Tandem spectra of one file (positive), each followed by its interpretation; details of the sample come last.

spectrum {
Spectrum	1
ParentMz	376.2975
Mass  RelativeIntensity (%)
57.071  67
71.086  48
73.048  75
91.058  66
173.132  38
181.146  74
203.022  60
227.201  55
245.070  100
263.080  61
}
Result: Fragments with one fitting formula: 71.086 C5H11+, 57.071 C4H9+. Retention time: 1309 s.

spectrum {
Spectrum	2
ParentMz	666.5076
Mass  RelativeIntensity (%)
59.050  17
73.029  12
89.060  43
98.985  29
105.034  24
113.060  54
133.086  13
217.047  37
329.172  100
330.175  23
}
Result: Fragments with one fitting formula: 133.086 C6H13O3+, 113.060 C6H9O2+, 89.060 C4H9O2+, 73.029 C3H5O2+, 59.050 C3H7O+. Possible markers: 89.060 (polyethylene glycol unit). Retention time: 1309 s.

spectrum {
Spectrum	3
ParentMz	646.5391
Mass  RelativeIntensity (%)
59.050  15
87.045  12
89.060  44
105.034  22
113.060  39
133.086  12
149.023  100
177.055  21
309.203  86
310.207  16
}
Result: Fragments with one fitting formula: 133.086 C6H13O3+, 113.060 C6H9O2+, 89.060 C4H9O2+, 87.045 C4H7O2+, 59.050 C3H7O+. Possible markers: 89.060 (polyethylene glycol unit). Retention time: 1309 s.

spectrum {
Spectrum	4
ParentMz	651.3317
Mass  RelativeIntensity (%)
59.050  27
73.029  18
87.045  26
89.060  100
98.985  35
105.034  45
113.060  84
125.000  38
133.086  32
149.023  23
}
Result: Fragments with one fitting formula: 133.086 C6H13O3+, 113.060 C6H9O2+, 89.060 C4H9O2+, 87.045 C4H7O2+, 73.029 C3H5O2+, 59.050 C3H7O+. Possible markers: 133.086 (polyethylene glycol unit), 89.060 (polyethylene glycol unit). Retention time: 1309 s.

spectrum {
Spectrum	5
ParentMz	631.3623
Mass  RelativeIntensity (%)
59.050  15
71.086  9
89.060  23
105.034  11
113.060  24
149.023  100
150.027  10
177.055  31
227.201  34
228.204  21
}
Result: Fragments with one fitting formula: 113.060 C6H9O2+, 89.060 C4H9O2+, 71.086 C5H11+, 59.050 C3H7O+. Possible markers: 89.060 (polyethylene glycol unit). Retention time: 1310 s.

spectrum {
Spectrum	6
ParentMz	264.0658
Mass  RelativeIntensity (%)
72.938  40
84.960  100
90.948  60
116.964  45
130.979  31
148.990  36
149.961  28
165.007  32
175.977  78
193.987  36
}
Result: Reads as iron adduct ion (FeC10H19NO2Na+). (p = 0.86). Retention time: 1310 s.

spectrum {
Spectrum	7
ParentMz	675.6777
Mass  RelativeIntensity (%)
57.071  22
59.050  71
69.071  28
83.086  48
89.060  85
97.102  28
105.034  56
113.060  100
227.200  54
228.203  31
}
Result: Fragments with one fitting formula: 113.060 C6H9O2+, 97.102 C7H13+, 89.060 C4H9O2+, 83.086 C6H11+, 69.071 C5H9+, 59.050 C3H7O+. Possible markers: 89.060 (polyethylene glycol unit). Retention time: 1310 s.

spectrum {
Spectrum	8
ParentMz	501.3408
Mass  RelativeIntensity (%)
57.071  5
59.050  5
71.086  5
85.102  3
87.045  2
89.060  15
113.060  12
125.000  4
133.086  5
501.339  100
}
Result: Fragments with one fitting formula: 113.060 C6H9O2+, 89.060 C4H9O2+, 87.045 C4H7O2+, 85.102 C6H13+, 71.086 C5H11+, 59.050 C3H7O+. Possible markers: 89.060 (polyethylene glycol unit). Retention time: 1311 s.

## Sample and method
Species: Theonella swinhoei
Acquired on: Q Exactive
Preparation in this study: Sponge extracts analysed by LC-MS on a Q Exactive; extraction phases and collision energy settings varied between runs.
Study: Theonella swinhoei (white chemotype)
MassIVE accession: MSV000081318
